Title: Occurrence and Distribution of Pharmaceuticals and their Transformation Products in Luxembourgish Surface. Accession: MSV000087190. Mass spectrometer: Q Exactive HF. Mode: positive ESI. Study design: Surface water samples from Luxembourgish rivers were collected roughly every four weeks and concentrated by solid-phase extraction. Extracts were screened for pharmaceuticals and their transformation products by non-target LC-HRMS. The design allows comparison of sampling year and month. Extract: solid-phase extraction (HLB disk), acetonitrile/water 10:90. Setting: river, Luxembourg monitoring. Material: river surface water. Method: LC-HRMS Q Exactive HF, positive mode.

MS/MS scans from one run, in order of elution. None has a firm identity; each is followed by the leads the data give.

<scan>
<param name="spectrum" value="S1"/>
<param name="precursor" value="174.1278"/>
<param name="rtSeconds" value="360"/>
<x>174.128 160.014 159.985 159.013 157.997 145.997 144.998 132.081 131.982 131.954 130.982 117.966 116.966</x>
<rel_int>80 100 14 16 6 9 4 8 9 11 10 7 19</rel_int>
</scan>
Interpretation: Tentative composition C12H16N+. Another ion of the same compound would help confirm this. Some main peaks are unassigned, so the spectrum may be mixed.

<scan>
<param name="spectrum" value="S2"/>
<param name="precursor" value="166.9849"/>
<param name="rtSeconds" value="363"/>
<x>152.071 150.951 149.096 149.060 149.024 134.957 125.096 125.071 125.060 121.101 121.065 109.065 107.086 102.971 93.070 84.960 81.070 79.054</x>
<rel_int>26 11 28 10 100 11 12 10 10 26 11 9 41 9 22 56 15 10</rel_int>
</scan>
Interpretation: No confident formula. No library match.

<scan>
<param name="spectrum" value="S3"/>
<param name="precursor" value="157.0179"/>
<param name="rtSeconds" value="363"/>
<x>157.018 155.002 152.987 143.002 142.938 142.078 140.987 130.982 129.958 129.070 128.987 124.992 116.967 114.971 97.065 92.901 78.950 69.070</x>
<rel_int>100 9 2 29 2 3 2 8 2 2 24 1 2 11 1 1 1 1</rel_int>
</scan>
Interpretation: Precursor loses C2H4 to 128.987, C3H6 to 114.971. No confident formula. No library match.

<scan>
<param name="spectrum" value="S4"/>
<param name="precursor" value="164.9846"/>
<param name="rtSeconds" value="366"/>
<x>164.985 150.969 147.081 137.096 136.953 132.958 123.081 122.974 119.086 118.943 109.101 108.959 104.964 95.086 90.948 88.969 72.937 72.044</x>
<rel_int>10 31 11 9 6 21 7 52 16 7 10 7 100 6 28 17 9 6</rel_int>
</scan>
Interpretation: Likely iron adduct ion: FeC3H9O4+. Estimated probability 0.97.

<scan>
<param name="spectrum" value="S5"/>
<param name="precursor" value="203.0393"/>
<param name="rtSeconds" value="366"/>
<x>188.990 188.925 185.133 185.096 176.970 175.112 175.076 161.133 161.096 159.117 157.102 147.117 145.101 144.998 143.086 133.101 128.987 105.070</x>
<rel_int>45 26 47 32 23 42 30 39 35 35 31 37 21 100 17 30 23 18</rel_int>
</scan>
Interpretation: Fragments with one fitting formula: 105.070 C8H9+. No confident formula. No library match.

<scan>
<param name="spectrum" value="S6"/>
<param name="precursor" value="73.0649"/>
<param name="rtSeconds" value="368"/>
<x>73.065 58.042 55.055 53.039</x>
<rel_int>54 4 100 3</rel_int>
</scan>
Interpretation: Likely formula C4H8O ([M+H]+, ion C4H9O+). Likely class: Organooxygen compounds. This scan alone may not settle the call. Estimated probability 0.88.
Candidates for C4H8O [M+H]+, with the chance of each: Butanone, CCC(C)=O (42%); 2-methylpropanal, CC(C)C=O (10%); something else (48%)
Peak assignments: 73.065: precursor; 55.055: C4H7+

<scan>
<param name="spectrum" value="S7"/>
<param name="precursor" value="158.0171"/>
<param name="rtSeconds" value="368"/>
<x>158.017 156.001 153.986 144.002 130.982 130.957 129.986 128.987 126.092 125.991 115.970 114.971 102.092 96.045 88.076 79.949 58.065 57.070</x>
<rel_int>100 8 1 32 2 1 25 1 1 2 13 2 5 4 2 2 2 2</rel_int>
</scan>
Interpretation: Likely metal adduct ion. Estimated probability 0.65.

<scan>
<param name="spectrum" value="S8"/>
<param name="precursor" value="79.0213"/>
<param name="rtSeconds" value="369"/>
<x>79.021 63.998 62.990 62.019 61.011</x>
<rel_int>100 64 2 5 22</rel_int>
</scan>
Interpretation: [M+H]+ of C2H6OS: Dimethyl sulfoxide, C[S+](C)[O-]. Estimated probability 0.90.
Candidates for C2H6OS [M+H]+, with the chance of each: Dimethyl sulfoxide, C[S+](C)[O-] (90%); something else (10%)
Peak assignments: 79.021: precursor; 61.011: C2H5S+

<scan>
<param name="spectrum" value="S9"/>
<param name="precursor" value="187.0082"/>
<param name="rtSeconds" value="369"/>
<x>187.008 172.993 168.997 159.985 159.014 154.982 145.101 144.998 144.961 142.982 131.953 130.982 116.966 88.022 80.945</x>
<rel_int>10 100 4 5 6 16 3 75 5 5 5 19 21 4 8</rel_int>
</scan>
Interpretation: Precursor loses CH4O to 154.982, C2H2O to 144.998. No confident formula. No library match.

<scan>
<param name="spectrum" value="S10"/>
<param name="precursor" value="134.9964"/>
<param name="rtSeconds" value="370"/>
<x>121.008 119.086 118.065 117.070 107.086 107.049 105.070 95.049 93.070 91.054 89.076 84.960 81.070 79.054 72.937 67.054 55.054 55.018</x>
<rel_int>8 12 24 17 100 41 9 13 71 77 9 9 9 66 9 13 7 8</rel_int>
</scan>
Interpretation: Fragments with one fitting formula: 55.018 C3H3O+. No confident formula. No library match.

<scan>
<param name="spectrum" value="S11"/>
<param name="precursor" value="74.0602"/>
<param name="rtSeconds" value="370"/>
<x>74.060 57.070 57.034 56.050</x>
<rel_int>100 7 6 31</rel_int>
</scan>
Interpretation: Likely formula C3H7NO ([M+H]+, ion C3H8NO+). Estimated probability 0.92.
Candidates for C3H7NO [M+H]+, with the chance of each: Aminoacetone, CC(=O)CN (28%); something else (72%)
Peak assignments: 74.060: precursor; 57.034: C3H5O+; 56.050: C3H6N+

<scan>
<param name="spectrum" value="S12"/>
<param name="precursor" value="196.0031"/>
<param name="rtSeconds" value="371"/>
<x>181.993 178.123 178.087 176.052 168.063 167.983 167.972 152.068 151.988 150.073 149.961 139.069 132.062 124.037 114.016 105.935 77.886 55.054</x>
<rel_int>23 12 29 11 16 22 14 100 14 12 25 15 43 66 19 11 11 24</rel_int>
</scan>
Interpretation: Likely inorganic or metal-containing ion. This scan alone may not settle the call. Estimated probability 0.78.

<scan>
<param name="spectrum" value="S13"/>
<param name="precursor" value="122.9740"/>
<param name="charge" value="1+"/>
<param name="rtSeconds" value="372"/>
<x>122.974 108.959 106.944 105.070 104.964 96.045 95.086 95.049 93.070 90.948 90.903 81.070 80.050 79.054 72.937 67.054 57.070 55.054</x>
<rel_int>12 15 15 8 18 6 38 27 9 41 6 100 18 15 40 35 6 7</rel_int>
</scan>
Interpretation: Precursor loses H2O to 104.964, CH4O to 90.948. No confident formula. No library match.

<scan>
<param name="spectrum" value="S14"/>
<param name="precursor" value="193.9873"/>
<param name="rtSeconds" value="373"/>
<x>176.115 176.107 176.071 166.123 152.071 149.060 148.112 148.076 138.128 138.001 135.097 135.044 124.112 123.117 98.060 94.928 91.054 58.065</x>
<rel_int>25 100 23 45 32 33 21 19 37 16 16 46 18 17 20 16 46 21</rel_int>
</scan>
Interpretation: No confident formula. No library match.

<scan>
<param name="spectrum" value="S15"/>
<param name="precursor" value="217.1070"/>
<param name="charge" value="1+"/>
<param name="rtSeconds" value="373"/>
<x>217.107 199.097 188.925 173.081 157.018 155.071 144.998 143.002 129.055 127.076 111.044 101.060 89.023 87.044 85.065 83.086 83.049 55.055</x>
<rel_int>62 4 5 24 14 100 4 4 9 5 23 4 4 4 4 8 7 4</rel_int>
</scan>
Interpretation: Likely formula C10H16O5 ([M+H]+, ion C10H17O5+). Estimated probability 0.81.
Candidates, with the chance of each: Lactone G (AA-DEG), O=C1CCCCC(=O)OCCOCCO1 as [M+H]+ (21%); bis(2-hydroxyethyl) hexanedioate, O=C(CCCCC(=O)OCCO)OCCO as [M+H-H2O]+ (6%); something else (73%)
Peak assignments: 217.107: precursor; 199.097: C10H15O4+; 173.081: C8H13O4+; 155.071: C8H11O3+; 129.055: C6H9O3+; 127.076: C7H11O2+; 111.044: C6H7O2+; 87.044: C4H7O2+; 83.086: C6H11+; 83.049: C5H7O+; 55.055: C4H7+
